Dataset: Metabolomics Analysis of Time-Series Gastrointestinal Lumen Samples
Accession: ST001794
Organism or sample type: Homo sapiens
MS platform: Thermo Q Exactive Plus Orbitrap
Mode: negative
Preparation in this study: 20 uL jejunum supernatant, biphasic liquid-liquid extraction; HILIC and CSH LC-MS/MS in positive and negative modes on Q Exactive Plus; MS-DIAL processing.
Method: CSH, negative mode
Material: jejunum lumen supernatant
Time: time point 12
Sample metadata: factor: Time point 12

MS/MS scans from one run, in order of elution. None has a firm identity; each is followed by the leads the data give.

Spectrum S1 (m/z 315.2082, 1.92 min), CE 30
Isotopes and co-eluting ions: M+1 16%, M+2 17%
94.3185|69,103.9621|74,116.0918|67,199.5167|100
Best ion formula, uncertain: C18H32ClO2-. Another ion of the same compound would help confirm this. Some main peaks are unassigned, so the spectrum may be mixed.

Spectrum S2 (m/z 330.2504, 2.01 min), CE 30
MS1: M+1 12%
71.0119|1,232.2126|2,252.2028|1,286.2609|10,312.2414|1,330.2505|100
Best ion formula, uncertain: C22H33O2-. The selected precursor is its M+1 isotope peak.

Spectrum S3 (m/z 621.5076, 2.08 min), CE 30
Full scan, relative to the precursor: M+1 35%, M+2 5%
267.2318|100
Best ion formula, uncertain: C38H69O6-. A better scan would help confirm this.
Fragment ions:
- 267.2318 C17H31O2-

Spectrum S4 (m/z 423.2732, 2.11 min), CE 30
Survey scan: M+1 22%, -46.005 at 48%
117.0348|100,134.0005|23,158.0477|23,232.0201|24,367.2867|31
Best ion formula, uncertain: C22H40NaO6-. Another ion of the same compound would help confirm this.

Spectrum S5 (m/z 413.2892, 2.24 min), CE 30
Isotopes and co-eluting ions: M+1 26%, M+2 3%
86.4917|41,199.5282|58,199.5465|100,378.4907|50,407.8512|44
Best ion formula, uncertain: C23H41O6-. A better scan would help confirm this. Some main peaks are unassigned, so the spectrum may be mixed.

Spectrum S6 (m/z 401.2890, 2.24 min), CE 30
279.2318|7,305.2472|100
Best ion formula, uncertain: C22H41O6-. A better scan would help confirm this. The spectrum may be mixed.
Fragment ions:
- 279.2318 C18H31O2- (C4H10O4 lost)
- 305.2472 C20H33O2- (C2H8O4 lost)

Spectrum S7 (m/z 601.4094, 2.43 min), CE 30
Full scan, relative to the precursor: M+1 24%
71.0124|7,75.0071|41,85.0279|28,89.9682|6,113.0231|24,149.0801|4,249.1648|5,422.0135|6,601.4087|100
Best ion formula, uncertain: C36H57O7-.

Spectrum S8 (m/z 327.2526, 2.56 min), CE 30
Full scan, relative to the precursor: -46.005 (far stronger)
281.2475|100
Best ion formula, uncertain: C19H35O4-.
Fragment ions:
- 281.2475 C18H33O2- (CH2O2 lost)

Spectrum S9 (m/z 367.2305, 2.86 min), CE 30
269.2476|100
Ranked ion formulas (unconfirmed): C21H35O3S-, score 0.93. Top candidate: [M-H]- of C21H36O3S. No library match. The spectrum may be mixed.

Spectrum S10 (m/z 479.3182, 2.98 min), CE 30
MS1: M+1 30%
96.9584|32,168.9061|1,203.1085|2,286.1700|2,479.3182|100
Best ion formula, uncertain: C28H47O4S-.

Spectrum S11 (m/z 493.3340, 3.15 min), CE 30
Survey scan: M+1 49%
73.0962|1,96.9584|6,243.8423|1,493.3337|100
Best ion formula, uncertain: C29H49O4S-.

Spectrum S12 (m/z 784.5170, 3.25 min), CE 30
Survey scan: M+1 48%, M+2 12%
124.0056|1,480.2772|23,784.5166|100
Best ion formula, uncertain: C46H74NO7S-.
Fragment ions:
- 480.2772 C26H42NO5S-
- 784.5166 precursor
Structure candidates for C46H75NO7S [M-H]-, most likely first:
- CCC=CCC=CCC=CCC=CCCCCCCC(=O)OC1CCC2(C)C(CCC3C2CC(O)C2(C)C(C(C)CCC(=O)NCCS(=O)(=O)O)CCC32)C1: 0.38
- other: 0.62

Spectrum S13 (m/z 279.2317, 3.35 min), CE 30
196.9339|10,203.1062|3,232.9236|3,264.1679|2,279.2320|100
Best ion formula, uncertain: C18H31O2-. A better scan would help confirm this.

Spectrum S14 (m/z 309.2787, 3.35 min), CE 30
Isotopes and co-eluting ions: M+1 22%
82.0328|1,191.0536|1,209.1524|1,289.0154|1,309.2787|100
Best ion formula, uncertain: C20H37O2-.

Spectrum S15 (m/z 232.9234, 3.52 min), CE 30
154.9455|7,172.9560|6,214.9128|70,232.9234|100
Likely inorganic or metal-containing ion.

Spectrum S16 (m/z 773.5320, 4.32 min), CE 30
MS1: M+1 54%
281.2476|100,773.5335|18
Ion C42H78O10P-, likely [M-H]- of C42H79O10P; structure open. Class: Glycerophospholipids.
Fragment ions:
- 281.2476 C18H33O2-
- 773.5335 precursor

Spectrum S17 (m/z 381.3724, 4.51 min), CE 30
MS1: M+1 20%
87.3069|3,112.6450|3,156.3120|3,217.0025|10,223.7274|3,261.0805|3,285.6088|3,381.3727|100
Best ion formula, uncertain: C25H49O2-. A better scan would help confirm this.

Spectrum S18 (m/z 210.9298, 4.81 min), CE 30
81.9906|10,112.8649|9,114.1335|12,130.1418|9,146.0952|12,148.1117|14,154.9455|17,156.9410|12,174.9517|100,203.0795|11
Likely inorganic or metal-containing ion.

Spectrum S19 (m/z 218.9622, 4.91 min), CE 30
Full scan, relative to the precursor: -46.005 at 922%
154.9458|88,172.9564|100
Likely inorganic or metal-containing ion. A better scan would help confirm this.

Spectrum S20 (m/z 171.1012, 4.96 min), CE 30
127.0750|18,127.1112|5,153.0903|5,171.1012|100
Best ion formula, uncertain: C9H15O3-.
Fragment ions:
- 127.0750 C7H11O2- (C2H4O lost)
- 127.1112 C8H15O- (CO2 lost)
- 171.1012 precursor

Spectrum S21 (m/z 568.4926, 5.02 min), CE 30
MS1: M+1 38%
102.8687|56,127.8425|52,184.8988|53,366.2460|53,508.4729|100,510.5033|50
Best ion formula, uncertain: C34H66NO5-. Some main peaks are unassigned, so the spectrum may be mixed.

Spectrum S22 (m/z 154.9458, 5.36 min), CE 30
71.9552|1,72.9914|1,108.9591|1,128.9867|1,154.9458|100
Likely inorganic or metal-containing ion.

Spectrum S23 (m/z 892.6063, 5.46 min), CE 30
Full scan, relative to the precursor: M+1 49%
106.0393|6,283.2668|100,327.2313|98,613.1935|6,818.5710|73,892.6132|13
Composition C50H87NO10P-; not identified further.

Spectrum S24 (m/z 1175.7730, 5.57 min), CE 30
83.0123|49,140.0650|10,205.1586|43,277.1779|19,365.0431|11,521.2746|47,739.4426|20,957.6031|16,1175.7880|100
Composition C73H107O12-; not identified further. A better scan would help confirm this.

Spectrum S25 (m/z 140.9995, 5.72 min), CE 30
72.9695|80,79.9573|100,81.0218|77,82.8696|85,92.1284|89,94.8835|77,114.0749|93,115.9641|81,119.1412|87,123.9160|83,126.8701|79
Likely inorganic or metal-containing ion. The spectrum may be mixed.
